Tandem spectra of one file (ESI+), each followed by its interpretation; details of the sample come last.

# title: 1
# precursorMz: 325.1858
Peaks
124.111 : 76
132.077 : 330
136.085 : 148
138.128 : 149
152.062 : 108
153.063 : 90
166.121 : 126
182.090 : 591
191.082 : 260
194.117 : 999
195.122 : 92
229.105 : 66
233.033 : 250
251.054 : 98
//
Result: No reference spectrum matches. No formula scored well. Low-mass fragments fit 138.128 C9H16N+, 124.111 C8H14N+. RT = 2.7 min

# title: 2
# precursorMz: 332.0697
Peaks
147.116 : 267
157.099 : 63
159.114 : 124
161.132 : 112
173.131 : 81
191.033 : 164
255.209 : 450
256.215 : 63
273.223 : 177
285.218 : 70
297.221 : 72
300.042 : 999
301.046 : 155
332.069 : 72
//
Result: [M+H]+ of C15H13N3O4S; best candidate, uncertain: COC(=O)Nc1nc2ccc(S(=O)(=O)c3ccccc3)cc2[nH]1. Some main peaks are unassigned, so the spectrum may be mixed. RT = 4.0 min

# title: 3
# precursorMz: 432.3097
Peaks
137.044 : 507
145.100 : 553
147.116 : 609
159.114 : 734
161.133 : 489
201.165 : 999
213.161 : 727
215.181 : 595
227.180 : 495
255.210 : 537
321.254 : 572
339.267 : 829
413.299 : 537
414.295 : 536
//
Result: Composition C26H42NO4+; not identified further. May be an in-source fragment. RT = 5.1 min

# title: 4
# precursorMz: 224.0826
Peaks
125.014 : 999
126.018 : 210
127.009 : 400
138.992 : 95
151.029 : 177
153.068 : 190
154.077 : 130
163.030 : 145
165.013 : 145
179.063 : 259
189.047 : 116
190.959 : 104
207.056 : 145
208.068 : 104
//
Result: Composition C12H15ClNO+; not identified further. A better scan would help confirm this. RT = 3.2 min

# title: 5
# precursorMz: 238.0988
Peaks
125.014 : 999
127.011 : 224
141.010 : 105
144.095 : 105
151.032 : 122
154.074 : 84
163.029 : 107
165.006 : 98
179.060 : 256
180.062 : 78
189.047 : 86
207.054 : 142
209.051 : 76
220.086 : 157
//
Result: Composition C13H17ClNO+; not identified further. A better scan would help confirm this. RT = 3.3 min.
Peaks:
- 125.014 C7H6Cl+
- 141.010 C7H6ClO+ (C6H11N lost)
- 163.029 C10H8Cl+ (C3H9NO lost)
- 189.047 C12H10Cl+ (CH7NO lost)

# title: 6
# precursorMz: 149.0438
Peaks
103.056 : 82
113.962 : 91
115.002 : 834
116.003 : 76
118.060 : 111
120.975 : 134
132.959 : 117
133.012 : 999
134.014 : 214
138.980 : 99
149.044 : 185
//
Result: Best ion formula, uncertain: C4H6N4NaO+. A better scan would help confirm this. RT = 3.2 min

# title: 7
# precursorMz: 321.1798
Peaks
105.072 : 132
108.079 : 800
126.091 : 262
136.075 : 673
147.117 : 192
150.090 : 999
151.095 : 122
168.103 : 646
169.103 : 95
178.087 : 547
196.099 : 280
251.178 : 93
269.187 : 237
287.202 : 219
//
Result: Ion C17H25N2O4+, likely [M+H]+ of C17H24N2O4; structure open. RT = 3.8 min.
Peaks:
- 108.079 C7H10N+
- 126.091 C7H12NO+
- 136.075 C8H10NO+
- 147.117 C11H15+
- 150.090 C9H12NO+
- 178.087 C10H12NO2+

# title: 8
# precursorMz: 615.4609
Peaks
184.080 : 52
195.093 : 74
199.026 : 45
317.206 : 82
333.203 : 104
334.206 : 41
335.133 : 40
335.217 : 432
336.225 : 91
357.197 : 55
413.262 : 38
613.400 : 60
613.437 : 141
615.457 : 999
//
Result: Best ion formula, uncertain: C36H64NaO6+. A better scan would help confirm this. RT = 8.2 min.
Peaks:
- 317.206 C18H30NaO3+
- 335.217 C18H32NaO4+
- 413.262 C24H38NaO4+
- 615.457 precursor

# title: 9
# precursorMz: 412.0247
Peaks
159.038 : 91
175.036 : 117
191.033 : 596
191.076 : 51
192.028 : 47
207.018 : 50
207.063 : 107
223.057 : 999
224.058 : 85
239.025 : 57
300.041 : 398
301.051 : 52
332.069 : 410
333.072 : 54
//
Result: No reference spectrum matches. Candidate ion formulas, none certain: C15H14N3O7S2+ (score 0.33, explains 90%). Mass differences fit SO3 to 332.069. RT = 2.7 min

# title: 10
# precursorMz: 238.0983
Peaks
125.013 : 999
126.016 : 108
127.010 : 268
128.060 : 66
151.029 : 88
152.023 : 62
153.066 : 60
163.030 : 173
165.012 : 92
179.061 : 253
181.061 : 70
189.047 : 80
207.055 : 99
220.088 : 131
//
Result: Composition C13H17ClNO+; not identified further. A better scan would help confirm this. Some main peaks are unassigned, so the spectrum may be mixed. RT = 2.7 min

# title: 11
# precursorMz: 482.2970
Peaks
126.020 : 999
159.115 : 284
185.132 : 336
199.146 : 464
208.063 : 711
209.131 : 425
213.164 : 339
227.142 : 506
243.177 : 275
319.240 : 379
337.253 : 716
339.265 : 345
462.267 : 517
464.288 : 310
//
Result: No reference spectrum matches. No formula scored well. Mass differences fit H2O to 464.288. RT = 4.1 min

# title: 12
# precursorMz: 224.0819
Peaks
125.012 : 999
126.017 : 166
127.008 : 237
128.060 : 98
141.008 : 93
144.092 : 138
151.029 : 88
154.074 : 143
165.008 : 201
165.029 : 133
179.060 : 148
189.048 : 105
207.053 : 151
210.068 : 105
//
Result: Composition C12H15ClNO+; not identified further. A better scan would help confirm this. Some main peaks are unassigned, so the spectrum may be mixed. RT = 3.2 min

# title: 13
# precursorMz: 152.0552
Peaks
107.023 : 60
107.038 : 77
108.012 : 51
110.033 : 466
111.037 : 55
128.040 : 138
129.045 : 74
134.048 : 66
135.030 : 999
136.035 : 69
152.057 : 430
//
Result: Composition C5H6N5O+; not identified further. A better scan would help confirm this. RT = 0.4 min.
Peaks:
- 135.030 C5H3N4O+ (NH3 lost)
- 152.057 precursor

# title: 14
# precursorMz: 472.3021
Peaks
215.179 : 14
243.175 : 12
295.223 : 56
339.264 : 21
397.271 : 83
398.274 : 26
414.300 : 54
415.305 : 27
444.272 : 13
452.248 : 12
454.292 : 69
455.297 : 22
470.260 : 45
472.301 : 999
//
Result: [M+Na]+ of C26H43NO5; best candidate, uncertain: glycodeoxycholic acid, CC(CCC(=O)NCC(=O)O)C1CCC2C3CCC4CC(O)CCC4(C)C3CC(O)C12C. Class: Steroids and steroid derivatives. RT = 5.2 min.
Peaks:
- 215.179 C16H23+
- 243.175 C17H23O+
- 295.223 C16H32NaO3+
- 339.264 C22H36NaO+
- 397.271 C24H38NaO3+ (C2H5NO2 lost)
- 414.300 C26H40NO3+ (H3NaO2 lost)
- 444.272 C24H39NNaO5+ (C2H4 lost)
- 454.292 C26H41NNaO4+ (H2O lost)
- 472.301 precursor
Chance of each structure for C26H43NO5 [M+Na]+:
- glycodeoxycholic acid, CC(CCC(=O)NCC(=O)O)C1CCC2C3CCC4CC(O)CCC4(C)C3CC(O)C12C 59%
- CC(CCC(=O)NCC(=O)O)C1CCC2C3C(O)CC4CCCCC4(C)C3CC(O)C12C (in silico) 3%
- other 38%

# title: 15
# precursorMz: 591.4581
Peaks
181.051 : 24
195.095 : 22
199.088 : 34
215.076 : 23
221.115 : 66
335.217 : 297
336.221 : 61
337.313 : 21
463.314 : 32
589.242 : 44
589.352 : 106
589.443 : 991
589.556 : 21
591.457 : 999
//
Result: Best ion formula, uncertain: C36H63O6+. A better scan would help confirm this. RT = 8.5 min

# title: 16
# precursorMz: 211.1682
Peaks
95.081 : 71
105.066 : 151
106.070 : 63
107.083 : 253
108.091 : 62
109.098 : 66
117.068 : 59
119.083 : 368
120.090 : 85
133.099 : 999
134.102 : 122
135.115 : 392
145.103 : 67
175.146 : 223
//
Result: Ion C13H23O2+, likely [M+H]+ of C13H22O2; structure open. RT = 3.6 min.
Peaks:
- 133.099 C10H13+ (C3H10O2 lost)
- 135.115 C10H15+ (C3H8O2 lost)

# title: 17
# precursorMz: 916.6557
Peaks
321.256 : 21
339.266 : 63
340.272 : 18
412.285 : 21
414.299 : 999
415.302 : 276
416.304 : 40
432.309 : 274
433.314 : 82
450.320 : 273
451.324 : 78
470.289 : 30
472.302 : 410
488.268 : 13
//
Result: Best ion formula, uncertain: C52H90N3O10+. This ion alone may not settle the call. RT = 5.2 min.
Peaks:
- 339.266 C24H35O+
- 414.299 C26H40NO3+
- 432.309 C26H42NO4+
- 450.320 C26H44NO5+

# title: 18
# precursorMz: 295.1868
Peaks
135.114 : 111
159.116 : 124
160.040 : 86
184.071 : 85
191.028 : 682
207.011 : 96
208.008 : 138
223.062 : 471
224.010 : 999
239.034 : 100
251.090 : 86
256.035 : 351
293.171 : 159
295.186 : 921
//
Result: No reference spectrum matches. No formula scored well. RT = 3.6 min

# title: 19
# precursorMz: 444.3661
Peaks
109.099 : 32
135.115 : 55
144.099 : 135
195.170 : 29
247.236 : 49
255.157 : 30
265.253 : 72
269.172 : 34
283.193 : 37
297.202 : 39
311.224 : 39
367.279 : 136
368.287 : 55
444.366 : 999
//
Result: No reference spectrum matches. No formula scored well. RT = 5.3 min

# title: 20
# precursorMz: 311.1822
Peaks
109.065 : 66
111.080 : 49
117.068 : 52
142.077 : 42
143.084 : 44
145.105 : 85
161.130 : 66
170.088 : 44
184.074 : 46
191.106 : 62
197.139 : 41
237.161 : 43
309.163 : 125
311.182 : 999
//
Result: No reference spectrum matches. No formula scored well. Low-mass fragments fit 143.084 C11H11+, 109.065 C7H9O+. RT = 3.8 min

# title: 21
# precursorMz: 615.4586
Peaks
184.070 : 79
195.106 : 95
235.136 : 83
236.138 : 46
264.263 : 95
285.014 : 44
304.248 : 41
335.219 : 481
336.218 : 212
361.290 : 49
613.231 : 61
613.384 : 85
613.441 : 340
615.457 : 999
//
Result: Best ion formula, uncertain: C36H64NaO6+. A better scan would help confirm this. RT = 8.2 min

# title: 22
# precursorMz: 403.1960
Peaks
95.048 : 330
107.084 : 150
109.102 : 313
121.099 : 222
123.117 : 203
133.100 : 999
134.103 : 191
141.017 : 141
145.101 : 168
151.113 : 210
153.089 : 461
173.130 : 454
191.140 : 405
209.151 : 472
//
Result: Best ion formula, uncertain: C19H31O9+. This ion alone may not settle the call. RT = 2.4 min

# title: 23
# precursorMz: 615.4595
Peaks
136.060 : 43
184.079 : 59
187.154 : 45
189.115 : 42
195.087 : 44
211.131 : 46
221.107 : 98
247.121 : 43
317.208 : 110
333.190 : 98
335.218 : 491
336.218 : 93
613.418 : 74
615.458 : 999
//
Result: Best ion formula, uncertain: C36H64NaO6+. A better scan would help confirm this. RT = 8.3 min

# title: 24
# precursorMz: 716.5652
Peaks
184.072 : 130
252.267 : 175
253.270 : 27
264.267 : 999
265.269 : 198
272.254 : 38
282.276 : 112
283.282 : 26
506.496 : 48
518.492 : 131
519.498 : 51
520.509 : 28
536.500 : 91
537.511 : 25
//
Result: Likely the lipid HexCer 34:1;O3 (C40H77NO9, [M+H]+). RT = 8.5 min.
Peaks:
- 184.072 C9H12O4+•
- 252.267 C17H34N+
- 264.267 C18H34N+
- 282.276 C18H36NO+
- 518.492 C34H64NO2+
- 536.500 C34H66NO3+

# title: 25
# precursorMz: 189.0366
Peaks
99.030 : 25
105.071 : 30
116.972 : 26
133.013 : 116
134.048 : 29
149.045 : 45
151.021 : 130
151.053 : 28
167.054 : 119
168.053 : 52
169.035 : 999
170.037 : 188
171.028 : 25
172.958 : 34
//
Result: Best ion formula, uncertain: C5H10NaO6+. This ion alone may not settle the call. Some main peaks are unassigned, so the spectrum may be mixed. RT = 3.2 min

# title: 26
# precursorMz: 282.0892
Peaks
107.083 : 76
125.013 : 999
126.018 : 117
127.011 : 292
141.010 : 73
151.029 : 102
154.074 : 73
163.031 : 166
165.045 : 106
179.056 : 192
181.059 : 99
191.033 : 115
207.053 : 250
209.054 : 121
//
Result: Ion C14H17ClNO3+, likely [M+H]+ of C14H16ClNO3; structure open. Some main peaks are unassigned, so the spectrum may be mixed. RT = 2.9 min

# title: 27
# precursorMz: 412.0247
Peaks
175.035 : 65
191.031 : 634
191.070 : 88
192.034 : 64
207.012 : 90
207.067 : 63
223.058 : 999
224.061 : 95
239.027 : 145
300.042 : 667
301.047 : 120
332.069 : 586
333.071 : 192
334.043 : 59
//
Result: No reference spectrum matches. Candidate ion formulas, none certain: C15H14N3O7S2+ (score 0.28, explains 94%). Mass differences fit SO3 to 332.069. RT = 2.7 min

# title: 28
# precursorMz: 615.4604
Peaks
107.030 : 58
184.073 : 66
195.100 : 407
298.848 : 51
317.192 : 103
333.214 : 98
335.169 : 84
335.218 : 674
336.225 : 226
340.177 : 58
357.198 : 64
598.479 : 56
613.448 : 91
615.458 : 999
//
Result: Best ion formula, uncertain: C36H64NaO6+. A better scan would help confirm this. RT = 8.2 min.
Peaks:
- 195.100 C11H15O3+
- 317.192 C14H30NaO6+
- 615.458 precursor

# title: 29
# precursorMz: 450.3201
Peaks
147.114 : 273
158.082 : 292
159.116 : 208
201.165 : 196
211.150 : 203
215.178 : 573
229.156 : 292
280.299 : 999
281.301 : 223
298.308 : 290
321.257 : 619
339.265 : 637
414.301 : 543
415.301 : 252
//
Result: [M+H]+ of C26H43NO5, probably Glycoursodeoxycholic acid, CC(CCC(=O)NCC(=O)O)C1CCC2C3C(O)CC4CC(O)CCC4(C)C3CCC12C. RT = 6.3 min.
Peaks:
- 159.116 C12H15+
- 215.178 C16H23+
- 280.299 C19H38N+
- 298.308 C19H40NO+
- 321.257 C24H33+
- 339.265 C24H35O+
- 414.301 C26H40NO3+ (2 H2O lost)
Chance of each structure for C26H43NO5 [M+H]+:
- Glycoursodeoxycholic acid, CC(CCC(=O)NCC(=O)O)C1CCC2C3C(O)CC4CC(O)CCC4(C)C3CCC12C 79%
- glycodeoxycholic acid, CC(CCC(=O)NCC(=O)O)C1CCC2C3CCC4CC(O)CCC4(C)C3CC(O)C12C 3%
- other 18%

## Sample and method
Source given for the study: animalia
Mass spectrometer: maXis
Preparation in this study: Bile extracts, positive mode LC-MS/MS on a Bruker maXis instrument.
Method: positive mode LC-MS/MS, maXis
Material: bile
Data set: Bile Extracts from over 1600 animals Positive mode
